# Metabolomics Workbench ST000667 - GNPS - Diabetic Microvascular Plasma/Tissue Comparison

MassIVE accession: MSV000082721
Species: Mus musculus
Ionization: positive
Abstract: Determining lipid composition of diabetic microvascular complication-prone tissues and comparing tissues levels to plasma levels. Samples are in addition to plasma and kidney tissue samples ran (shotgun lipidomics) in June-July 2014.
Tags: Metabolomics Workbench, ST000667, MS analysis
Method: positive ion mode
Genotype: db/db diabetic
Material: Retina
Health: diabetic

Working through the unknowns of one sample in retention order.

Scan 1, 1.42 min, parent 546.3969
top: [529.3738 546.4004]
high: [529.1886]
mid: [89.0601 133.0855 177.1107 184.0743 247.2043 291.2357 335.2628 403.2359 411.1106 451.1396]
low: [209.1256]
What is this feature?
Tentative composition C29H56NO8+. A better scan would help confirm this.
Structure candidates for C29H52O8 [M+NH4]+, most likely first: CCCCCCCCCc1ccc(OCCOCCOCCOCCOCCOCCOCCO)cc1: 0.13 | CCCCCCC(C)(C)c1ccc(OCCOCCOCCOCCOCCOCCOCCO)cc1: 0.03 | something else: 0.84
Peak formulas, by exact mass: m/z 184.0743 C9H12O4+• | m/z 529.3738 C29H53O8+ | m/z 546.4004 precursor

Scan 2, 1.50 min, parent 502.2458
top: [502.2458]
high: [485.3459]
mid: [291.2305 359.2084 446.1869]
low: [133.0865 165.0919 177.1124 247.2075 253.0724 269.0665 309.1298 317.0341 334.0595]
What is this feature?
Losses from the precursor: C4H8 to 446.1869. By mass alone: 133.0865 C6H13O3+.

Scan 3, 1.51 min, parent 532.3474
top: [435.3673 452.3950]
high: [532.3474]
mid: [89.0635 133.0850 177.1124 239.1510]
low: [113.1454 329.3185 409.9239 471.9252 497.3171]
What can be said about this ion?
[M+NH4]+ of C24H50O9S; a weak lead is CCCCCCCCCCCCCCOCCOCCOCCOCCOCCOS(=O)(=O)O or something close to it.
Structure candidates for C24H50O9S [M+NH4]+, most likely first: CCCCCCCCCCCCCCOCCOCCOCCOCCOCCOS(=O)(=O)O: 0.55 | something else: 0.45
Peak formulas, by exact mass: m/z 177.1124 C8H17O4+ | m/z 435.3673 C24H51O6+ | m/z 532.3474 precursor

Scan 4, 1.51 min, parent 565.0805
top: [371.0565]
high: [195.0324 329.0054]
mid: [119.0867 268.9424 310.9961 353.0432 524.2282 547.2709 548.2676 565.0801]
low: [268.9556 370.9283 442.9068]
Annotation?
Formula candidates: C16H27N2O16P2+, score 0.23.

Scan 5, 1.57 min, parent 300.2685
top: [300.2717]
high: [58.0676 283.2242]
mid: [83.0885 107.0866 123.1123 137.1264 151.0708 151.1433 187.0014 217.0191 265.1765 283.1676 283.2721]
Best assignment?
By mass alone: 107.0866 C8H11+.

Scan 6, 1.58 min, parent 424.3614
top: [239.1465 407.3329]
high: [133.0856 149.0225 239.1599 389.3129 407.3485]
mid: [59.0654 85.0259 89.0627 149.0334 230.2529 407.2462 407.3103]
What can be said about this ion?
Ion formula C22H50NO6+; adduct and structure open. A better scan would help confirm this.

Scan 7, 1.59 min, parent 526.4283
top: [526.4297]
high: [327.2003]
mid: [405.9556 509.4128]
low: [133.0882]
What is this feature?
C27H60NO8+; most likely C27H56O8 as [M+NH4]+. No structure assigned. Likely class: Organooxygen compounds. A better scan would help confirm this.
Peak formulas, by exact mass: m/z 327.2003 C14H31O8+ | m/z 526.4297 precursor

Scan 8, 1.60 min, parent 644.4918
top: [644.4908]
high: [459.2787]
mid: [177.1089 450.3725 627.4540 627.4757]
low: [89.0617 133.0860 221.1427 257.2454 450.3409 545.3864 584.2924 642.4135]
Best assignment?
Tentative composition C32H70NO11+. The call may need more than this one scan.
